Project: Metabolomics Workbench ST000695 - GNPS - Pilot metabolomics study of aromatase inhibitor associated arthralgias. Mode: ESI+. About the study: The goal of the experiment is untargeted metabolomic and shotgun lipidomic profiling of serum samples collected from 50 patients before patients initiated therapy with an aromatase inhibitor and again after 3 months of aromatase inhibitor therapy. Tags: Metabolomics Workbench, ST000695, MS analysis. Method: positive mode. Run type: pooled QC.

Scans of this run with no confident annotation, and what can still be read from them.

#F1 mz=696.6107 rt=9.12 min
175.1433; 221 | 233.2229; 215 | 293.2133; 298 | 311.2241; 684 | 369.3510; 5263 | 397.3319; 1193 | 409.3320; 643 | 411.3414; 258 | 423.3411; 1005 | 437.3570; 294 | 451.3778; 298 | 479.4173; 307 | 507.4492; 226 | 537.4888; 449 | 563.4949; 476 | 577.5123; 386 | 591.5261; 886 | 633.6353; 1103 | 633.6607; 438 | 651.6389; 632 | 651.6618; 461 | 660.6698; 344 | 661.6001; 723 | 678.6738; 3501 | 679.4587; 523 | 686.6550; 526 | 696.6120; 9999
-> Tentative composition C42H82NO6+.
Peaks: 696.6120: C42H82NO6+ (precursor) | 661.6001: C42H79NO4+• | 591.5261: C37H69NO4+• | 537.4888: C34H65O4+ | 451.3778: C28H51O4+ | 409.3320: C25H45O4+ | 397.3319: C24H45O4+ | 369.3510: C27H45+ | 311.2241: C18H31O4+ | 293.2133: C18H29O3+

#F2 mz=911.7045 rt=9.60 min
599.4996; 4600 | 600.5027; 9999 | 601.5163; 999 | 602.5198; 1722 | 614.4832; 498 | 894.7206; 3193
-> Tentative composition C55H100KO7+.
Peaks: 602.5198: C41H71K+• | 600.5027: C41H69K+•

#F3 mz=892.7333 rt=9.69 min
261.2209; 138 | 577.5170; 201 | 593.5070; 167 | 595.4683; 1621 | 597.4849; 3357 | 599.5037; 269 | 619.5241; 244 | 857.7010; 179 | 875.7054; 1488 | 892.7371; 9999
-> Composition C57H98NO6+; not identified further. A better scan would help confirm this.

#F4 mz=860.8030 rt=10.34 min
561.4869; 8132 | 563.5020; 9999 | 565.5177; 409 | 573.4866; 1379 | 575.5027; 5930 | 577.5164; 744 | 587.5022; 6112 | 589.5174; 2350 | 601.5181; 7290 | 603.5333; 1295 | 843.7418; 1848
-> Tentative composition C55H106NO5+.
Peaks: 603.5333: C39H71O4+ | 589.5174: C38H69O4+ | 575.5027: C37H67O4+ | 565.5177: C36H69O4+ | 563.5020: C36H67O4+ | 561.4869: C36H65O4+

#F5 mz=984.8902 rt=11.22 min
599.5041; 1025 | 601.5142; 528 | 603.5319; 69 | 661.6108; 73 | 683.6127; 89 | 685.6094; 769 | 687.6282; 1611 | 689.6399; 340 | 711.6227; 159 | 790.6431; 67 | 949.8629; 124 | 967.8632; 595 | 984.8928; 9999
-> Composition C63H118NO6+; not identified further. Class: Glycerolipids. A better scan would help confirm this.
Peaks: 984.8928: C63H118NO6+ (precursor) | 949.8629: C63H113O5+ (H2O + NH3 lost) | 687.6282: C45H83O4+ | 599.5041: C39H67O4+

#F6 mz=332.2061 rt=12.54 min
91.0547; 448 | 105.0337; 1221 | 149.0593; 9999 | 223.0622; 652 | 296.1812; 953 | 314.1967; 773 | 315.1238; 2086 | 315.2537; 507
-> Not annotated.

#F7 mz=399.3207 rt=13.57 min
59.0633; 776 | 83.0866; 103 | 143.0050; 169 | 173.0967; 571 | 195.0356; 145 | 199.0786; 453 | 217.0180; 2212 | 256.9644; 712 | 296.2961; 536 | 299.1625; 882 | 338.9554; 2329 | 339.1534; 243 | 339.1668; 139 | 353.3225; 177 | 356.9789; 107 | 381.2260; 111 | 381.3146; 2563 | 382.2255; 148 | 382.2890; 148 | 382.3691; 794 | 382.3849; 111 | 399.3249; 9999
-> Tentative composition C22H43N2O4+. The call may need more than this one scan.

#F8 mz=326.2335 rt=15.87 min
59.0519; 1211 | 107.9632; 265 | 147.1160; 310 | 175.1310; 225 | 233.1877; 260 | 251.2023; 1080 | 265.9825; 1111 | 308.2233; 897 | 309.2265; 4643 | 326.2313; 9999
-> Tentative composition C18H32NO4+. The call may need more than this one scan.
